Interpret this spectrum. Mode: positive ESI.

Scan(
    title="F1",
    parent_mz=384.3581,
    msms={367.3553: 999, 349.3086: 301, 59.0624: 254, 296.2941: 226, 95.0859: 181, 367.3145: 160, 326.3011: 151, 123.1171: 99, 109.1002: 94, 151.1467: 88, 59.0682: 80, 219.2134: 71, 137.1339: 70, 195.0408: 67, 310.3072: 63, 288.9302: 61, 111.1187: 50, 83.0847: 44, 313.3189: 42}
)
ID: Small ions: 123.1171 C9H15+, 95.0859 C7H11+. Candidate ion formulas, none certain: C22H46N3O2+, score 0.24. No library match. Elutes at 3.1 min.

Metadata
Organism: Mus musculus
Run details: method: positive ion mode; material: Kidney; health: diabetic; genotype: db/db diabetic
Dataset: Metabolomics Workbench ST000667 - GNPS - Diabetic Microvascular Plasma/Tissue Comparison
